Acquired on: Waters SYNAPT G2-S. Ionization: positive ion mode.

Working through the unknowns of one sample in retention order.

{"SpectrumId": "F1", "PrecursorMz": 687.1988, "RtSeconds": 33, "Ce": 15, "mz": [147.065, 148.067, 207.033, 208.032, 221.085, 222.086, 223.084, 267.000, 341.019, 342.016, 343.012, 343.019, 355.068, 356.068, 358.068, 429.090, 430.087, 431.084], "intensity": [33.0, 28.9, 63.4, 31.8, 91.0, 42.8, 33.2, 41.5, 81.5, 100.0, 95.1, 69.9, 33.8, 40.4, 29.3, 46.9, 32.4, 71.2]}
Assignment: Fragments with one fitting formula: 147.065 C6H11O4+.

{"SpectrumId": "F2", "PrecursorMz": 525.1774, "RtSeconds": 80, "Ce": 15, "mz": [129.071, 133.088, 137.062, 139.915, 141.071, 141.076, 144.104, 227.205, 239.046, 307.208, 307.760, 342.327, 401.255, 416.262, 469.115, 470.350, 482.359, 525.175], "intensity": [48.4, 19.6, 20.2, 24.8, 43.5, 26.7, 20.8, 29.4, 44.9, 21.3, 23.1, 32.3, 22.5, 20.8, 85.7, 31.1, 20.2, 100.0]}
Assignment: Mass differences fit C4H8 to 469.115.

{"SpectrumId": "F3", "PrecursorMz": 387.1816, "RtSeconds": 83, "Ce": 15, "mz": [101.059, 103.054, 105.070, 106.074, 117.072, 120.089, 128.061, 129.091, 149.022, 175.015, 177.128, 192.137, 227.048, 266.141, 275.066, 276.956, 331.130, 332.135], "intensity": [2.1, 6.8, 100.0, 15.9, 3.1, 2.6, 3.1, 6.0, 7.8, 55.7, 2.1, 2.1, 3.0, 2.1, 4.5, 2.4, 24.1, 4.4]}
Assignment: Fragments with one fitting formula: 129.091 C7H13O2+, 105.070 C8H9+, 103.054 C8H7+.

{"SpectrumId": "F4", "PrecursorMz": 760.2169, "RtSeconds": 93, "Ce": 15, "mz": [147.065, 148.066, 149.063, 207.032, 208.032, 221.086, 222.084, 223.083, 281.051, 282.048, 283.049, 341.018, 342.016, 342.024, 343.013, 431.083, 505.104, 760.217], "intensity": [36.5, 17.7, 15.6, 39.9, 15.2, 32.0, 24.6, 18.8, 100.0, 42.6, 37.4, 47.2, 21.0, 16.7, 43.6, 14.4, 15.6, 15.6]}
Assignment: Reads as siloxane background ion.

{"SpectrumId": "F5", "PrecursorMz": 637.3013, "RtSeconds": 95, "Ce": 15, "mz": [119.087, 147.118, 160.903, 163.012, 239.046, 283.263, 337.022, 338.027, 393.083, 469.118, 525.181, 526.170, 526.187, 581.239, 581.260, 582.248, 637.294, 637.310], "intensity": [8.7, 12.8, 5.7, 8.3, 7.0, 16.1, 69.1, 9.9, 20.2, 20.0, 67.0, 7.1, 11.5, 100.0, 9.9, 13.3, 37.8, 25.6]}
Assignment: Tentative composition C33H51O8P2+.

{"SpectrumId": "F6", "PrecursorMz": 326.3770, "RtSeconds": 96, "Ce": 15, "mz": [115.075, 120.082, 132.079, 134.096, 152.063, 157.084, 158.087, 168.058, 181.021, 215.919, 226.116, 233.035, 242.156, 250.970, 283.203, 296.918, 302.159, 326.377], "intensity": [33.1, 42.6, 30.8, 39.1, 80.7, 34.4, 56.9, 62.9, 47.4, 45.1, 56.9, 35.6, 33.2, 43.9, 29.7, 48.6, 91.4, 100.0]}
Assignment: Tentative composition C22H48N+. A better scan would help confirm this. Much of the strong signal is not assigned to this ion.

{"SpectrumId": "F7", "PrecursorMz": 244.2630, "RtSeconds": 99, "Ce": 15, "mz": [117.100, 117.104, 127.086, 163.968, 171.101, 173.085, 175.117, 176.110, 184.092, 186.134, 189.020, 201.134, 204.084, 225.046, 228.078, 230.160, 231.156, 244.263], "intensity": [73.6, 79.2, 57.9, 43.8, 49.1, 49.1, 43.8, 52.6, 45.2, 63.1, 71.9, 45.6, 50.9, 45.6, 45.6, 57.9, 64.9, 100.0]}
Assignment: Tentative composition C15H34NO+. Much of the strong signal is not assigned to this ion.

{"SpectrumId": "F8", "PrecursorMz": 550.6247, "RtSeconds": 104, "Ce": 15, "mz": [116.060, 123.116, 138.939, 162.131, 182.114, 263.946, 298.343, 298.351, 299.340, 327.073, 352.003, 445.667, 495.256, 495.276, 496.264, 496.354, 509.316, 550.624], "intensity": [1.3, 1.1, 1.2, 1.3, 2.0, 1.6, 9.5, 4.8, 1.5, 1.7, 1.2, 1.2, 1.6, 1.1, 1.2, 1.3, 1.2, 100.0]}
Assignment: Fragments with one fitting formula: 123.116 C9H15+.

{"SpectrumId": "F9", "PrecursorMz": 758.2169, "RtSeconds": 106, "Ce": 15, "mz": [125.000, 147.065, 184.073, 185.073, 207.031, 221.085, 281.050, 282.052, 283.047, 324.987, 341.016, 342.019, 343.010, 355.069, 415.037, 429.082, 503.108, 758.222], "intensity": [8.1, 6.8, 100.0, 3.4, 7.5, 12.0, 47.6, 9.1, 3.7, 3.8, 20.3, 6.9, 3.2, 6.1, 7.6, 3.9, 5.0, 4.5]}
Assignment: Reads as siloxane background ion.

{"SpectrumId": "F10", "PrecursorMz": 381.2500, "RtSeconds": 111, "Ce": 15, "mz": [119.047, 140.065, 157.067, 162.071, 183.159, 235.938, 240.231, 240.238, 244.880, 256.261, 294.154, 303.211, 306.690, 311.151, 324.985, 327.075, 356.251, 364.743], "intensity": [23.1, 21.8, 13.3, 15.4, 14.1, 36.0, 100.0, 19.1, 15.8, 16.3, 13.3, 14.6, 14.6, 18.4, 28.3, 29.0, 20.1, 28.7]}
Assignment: Tentative composition C19H38KN2O3+. This ion alone may not settle the call. Much of the strong signal is not assigned to this ion.

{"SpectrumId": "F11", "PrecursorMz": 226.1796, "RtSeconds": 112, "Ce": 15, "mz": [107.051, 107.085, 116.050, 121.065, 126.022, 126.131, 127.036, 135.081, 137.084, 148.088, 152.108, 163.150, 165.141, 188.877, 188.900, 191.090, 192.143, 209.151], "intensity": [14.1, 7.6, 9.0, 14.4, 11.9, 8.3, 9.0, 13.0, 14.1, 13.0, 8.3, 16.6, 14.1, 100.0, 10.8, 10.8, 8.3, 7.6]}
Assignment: Tentative composition C13H24NO2+. Much of the strong signal is not assigned to this ion.

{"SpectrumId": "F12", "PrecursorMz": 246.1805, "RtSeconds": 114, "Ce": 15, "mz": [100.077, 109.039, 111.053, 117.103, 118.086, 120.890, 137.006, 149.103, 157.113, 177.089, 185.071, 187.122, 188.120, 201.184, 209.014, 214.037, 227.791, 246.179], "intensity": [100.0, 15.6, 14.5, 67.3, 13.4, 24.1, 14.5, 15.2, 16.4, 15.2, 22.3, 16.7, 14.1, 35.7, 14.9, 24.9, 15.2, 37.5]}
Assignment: Fragments with one fitting formula: 118.086 C5H12NO2+.

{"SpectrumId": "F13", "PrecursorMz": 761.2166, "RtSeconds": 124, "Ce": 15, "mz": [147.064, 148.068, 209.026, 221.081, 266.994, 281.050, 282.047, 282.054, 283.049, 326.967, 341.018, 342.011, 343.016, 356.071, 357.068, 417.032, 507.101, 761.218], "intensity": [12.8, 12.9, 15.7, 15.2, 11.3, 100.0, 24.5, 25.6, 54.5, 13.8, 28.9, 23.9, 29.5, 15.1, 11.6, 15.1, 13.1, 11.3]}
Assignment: Reads as siloxane background ion. A better scan would help confirm this.

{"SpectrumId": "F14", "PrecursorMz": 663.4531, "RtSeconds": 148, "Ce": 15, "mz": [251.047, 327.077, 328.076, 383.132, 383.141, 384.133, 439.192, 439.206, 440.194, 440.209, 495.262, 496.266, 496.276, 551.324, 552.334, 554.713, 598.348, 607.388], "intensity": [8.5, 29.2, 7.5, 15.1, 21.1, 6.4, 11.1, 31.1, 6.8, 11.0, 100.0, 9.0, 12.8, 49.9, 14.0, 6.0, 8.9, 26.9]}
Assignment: The ion is C42H64O4P+. A better scan would help confirm this.

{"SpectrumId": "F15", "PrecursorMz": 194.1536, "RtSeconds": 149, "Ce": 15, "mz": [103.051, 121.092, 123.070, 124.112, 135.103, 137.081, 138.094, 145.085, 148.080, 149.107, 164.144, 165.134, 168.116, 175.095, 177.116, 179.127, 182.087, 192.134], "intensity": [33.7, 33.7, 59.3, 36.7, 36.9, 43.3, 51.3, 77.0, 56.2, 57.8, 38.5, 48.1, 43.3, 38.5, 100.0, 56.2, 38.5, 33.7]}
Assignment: Tentative composition C12H20NO+. Much of the strong signal is not assigned to this ion.

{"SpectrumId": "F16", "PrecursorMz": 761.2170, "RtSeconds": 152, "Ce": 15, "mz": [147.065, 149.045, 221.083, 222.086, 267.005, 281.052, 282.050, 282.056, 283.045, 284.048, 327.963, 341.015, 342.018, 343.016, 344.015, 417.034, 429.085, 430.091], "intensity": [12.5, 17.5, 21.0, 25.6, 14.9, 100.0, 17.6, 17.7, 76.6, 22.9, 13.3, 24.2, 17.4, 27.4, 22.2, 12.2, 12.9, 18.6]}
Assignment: Reads as siloxane background ion. A better scan would help confirm this. The spectrum may be mixed.

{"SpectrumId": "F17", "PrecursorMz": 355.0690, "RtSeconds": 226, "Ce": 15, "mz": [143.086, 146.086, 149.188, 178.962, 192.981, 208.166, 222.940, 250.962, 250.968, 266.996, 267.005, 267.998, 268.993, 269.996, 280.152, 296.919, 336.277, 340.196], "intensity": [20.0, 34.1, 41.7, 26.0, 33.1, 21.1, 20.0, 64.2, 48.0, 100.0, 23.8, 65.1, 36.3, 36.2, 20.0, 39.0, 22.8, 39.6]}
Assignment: Fragments with one fitting formula: 143.086 C11H11+.

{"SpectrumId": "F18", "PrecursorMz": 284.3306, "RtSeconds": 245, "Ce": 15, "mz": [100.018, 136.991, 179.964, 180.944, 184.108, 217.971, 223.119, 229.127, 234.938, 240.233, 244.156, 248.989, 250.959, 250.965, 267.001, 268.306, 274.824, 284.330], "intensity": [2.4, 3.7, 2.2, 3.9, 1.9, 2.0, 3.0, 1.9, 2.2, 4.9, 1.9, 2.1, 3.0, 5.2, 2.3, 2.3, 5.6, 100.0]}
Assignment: Unassigned.

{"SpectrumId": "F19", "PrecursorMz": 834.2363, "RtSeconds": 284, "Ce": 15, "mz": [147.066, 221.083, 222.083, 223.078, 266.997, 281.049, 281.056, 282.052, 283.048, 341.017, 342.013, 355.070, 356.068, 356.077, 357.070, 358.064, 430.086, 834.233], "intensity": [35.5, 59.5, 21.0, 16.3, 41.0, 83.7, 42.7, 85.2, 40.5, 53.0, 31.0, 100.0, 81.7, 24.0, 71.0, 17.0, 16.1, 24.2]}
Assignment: Fragments with one fitting formula: 147.066 C7H7N4+.

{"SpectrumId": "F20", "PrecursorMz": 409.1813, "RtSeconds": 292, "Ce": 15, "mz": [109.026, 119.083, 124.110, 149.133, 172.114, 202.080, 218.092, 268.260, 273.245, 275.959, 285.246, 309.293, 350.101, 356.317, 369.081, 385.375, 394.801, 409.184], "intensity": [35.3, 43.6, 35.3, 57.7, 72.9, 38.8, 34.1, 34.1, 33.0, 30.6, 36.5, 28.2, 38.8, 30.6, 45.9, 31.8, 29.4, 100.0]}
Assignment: Fragments with one fitting formula: 149.133 C11H17+. The spectrum may be mixed.

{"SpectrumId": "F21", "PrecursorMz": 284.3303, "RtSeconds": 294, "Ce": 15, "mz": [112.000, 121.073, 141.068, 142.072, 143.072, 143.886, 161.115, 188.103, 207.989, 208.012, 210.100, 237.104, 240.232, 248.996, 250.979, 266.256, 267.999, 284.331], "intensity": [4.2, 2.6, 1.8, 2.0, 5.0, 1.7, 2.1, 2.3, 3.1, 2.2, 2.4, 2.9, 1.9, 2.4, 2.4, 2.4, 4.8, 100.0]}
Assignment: Tentative composition C19H42N+.

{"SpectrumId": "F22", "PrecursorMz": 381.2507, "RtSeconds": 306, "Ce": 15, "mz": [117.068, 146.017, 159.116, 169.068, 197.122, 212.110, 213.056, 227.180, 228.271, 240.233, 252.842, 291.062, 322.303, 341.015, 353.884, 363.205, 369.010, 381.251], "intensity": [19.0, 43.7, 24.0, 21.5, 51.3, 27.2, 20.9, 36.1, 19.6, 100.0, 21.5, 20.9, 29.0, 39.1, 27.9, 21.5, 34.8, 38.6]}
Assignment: Mass differences fit C2H8NO4P to 240.233. Fragments with one fitting formula: 159.116 C12H15+.

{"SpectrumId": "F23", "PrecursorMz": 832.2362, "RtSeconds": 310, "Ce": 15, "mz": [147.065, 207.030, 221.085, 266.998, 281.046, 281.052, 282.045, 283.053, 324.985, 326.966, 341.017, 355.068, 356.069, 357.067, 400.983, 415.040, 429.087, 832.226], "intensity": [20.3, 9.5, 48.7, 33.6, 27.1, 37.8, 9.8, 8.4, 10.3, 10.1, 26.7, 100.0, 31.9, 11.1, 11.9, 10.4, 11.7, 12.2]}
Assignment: Fragments with one fitting formula: 147.065 C6H11O4+.

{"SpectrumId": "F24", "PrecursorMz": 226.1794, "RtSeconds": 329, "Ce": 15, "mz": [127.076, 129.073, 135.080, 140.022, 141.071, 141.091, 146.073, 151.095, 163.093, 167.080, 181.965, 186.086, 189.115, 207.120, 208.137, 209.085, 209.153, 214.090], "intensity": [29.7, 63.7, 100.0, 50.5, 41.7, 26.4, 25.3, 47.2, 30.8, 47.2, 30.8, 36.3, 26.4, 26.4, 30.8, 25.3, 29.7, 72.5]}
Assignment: Tentative composition C13H24NO2+. This ion alone may not settle the call. Much of the strong signal is not assigned to this ion.

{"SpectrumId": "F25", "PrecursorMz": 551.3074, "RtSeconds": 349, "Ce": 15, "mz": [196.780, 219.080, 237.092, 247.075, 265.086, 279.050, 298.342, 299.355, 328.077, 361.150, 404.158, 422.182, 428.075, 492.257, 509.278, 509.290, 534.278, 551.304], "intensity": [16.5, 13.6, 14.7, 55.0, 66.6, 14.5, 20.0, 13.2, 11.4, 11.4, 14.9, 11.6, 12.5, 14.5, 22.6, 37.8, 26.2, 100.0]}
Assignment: Tentative composition C28H39N8O4+. A better scan would help confirm this. The spectrum may be mixed.
